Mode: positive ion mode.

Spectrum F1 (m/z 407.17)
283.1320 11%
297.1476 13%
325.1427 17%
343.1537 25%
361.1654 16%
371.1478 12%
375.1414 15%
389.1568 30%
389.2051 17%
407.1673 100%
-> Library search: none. No confident formula. RT = 5.4 min

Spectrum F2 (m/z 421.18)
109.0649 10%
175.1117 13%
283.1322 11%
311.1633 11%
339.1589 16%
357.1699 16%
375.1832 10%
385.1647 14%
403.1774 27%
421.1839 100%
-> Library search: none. No confident formula. Fragments with one fitting formula: 109.0649 C7H9O+. RT = 5.7 min

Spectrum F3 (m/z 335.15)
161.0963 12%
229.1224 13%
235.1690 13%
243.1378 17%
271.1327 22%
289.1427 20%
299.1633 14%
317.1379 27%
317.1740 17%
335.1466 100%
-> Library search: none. No confident formula. RT = 5.6 min

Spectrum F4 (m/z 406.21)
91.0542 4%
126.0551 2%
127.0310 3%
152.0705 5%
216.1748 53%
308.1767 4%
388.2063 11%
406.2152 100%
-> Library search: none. No confident formula. Fragments with one fitting formula: 152.0705 C8H10NO2+, 91.0542 C7H7+. RT = 5.5 min

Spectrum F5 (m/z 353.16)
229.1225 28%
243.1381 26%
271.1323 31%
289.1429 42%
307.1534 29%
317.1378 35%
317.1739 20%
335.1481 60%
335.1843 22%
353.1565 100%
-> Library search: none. No confident formula. RT = 5.5 min

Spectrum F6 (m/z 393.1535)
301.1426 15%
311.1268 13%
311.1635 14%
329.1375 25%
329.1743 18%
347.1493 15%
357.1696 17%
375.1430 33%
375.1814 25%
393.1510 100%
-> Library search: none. No confident formula. RT = 5.6 min

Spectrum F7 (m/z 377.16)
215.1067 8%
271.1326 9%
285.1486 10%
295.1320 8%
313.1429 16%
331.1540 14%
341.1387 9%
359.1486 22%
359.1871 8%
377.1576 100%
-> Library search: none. No confident formula. RT = 5.5 min

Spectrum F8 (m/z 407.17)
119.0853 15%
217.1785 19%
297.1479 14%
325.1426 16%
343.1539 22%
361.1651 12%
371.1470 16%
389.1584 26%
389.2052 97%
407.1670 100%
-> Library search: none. No confident formula. Fragments with one fitting formula: 119.0853 C9H11+. RT = 5.5 min

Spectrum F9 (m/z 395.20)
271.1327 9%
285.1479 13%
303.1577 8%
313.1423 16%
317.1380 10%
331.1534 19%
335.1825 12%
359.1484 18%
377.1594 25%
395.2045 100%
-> Likely calcium adduct ion: CaC16H37NO5S+. RT = 5.6 min

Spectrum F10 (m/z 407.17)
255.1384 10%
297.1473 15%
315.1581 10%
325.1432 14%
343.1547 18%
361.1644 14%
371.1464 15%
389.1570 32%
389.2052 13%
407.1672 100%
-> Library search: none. No confident formula. RT = 5.7 min

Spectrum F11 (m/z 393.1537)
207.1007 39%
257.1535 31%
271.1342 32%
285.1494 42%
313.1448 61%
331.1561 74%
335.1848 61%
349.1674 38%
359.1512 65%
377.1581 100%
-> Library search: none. No confident formula. RT = 5.5 min

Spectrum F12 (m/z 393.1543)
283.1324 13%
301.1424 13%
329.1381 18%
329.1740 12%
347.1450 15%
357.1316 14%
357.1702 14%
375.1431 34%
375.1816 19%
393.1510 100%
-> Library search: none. No confident formula. RT = 5.4 min

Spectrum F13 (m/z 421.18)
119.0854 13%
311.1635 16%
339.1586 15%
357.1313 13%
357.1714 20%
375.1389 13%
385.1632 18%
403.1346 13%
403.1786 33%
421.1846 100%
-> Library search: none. No confident formula. Fragments with one fitting formula: 119.0854 C9H11+. RT = 5.6 min

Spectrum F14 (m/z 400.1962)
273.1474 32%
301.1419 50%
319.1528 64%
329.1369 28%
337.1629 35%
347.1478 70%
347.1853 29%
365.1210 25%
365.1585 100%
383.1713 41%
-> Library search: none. No confident formula. RT = 5.7 min

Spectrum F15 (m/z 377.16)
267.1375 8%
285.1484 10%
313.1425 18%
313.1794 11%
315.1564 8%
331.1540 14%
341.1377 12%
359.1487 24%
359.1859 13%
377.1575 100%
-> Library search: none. No confident formula. RT = 5.6 min

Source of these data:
Source given for the study: environmental samples
Mass spectrometer: Q Exactive
Material: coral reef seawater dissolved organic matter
Setting: coral reef
Extract: PPL solid phase extraction
Title: Coral Reef DOM - HRAMP
Keywords: Coral reef, DOM, Dissolved Organic Matter, Environmental Metabolomics
Accession: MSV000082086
